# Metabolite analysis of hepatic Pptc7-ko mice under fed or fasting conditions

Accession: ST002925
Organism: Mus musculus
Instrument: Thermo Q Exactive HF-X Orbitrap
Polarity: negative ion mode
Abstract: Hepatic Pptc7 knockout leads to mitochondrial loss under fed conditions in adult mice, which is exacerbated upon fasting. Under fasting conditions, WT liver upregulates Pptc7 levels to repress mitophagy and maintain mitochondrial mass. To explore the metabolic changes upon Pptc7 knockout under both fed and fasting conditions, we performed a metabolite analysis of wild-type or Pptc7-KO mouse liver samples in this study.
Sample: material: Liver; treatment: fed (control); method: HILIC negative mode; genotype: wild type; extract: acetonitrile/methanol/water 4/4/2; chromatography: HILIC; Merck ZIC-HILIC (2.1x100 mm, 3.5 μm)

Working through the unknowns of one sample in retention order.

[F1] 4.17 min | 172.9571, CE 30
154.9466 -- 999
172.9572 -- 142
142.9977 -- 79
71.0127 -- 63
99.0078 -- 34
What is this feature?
Reads as inorganic or metal-containing ion.

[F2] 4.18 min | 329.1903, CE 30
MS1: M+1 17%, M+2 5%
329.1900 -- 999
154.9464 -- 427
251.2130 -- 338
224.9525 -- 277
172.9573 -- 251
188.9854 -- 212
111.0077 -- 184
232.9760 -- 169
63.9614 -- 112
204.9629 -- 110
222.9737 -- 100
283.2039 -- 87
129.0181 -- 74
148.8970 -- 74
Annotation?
Formula: undetermined. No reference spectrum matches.

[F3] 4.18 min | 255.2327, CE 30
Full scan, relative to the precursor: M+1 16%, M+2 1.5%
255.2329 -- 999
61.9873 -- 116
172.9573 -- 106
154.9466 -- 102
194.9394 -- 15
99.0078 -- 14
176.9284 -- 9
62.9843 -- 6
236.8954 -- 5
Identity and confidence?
Composition C16H31O2-; not identified further. This scan alone may not settle the call.

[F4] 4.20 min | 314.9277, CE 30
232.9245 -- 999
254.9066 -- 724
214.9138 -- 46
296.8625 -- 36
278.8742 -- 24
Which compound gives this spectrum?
Reads as inorganic or metal-containing ion.

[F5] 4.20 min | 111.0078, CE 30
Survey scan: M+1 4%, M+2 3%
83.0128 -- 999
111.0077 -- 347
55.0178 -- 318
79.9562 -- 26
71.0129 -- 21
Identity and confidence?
Losses from the precursor: CO to 83.0128. Formula: undetermined. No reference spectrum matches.

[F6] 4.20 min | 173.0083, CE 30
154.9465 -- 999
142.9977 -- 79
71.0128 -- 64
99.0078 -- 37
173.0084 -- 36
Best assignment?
Composition C6H5O6-; not identified further. This scan alone may not settle the call. Much of the strong signal is not assigned to this ion. The spectrum may be mixed.

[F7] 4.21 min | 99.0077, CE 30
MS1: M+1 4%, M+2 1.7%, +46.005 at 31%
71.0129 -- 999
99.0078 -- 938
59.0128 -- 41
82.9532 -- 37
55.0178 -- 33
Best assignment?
Losses from the precursor: CO to 71.0129. Formula: undetermined. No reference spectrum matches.

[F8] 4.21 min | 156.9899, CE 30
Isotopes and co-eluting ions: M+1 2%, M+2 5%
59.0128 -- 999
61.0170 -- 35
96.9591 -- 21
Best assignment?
Losses from the precursor: H3PO4 to 59.0128. Formula: undetermined. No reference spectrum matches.

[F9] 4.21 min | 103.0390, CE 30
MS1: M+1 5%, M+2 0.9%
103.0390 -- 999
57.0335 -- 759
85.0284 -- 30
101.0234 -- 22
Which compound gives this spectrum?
Losses from the precursor: CH2O2 to 57.0335. Formula: undetermined. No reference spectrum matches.

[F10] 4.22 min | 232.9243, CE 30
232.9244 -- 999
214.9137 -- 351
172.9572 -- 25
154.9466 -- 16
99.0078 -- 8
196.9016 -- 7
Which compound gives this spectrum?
Reads as inorganic or metal-containing ion.

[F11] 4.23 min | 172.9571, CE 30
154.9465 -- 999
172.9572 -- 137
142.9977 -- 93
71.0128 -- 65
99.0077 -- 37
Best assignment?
Reads as inorganic or metal-containing ion.

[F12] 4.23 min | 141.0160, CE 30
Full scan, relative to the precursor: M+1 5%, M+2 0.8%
59.0128 -- 999 = C2H3O2- loss of C2H3NaO2
141.0198 -- 381
67.9204 -- 45
89.0171 -- 37
112.0330 -- 34
Identity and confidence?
Tentative composition C4H6NaO4-. Another ion of the same compound would help confirm this.

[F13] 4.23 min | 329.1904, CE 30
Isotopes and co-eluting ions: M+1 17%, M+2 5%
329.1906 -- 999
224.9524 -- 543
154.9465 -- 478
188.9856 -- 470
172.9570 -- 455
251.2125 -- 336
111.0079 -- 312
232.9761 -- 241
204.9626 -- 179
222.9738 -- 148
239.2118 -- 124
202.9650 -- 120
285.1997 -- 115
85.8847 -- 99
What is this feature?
Losses from the precursor: CO2 to 285.1997. Formula: undetermined. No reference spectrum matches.

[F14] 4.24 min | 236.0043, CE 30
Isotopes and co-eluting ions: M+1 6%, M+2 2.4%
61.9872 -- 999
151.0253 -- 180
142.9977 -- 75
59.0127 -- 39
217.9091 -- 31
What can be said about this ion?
Candidate ion formulas, none certain: C6H6NO9- (score 0.83, explains 71%). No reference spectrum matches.

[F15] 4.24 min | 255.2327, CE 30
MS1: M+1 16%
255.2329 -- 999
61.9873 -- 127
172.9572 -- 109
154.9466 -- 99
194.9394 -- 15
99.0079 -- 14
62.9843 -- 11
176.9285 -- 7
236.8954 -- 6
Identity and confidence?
Composition C16H31O2-; not identified further. This scan alone may not settle the call.
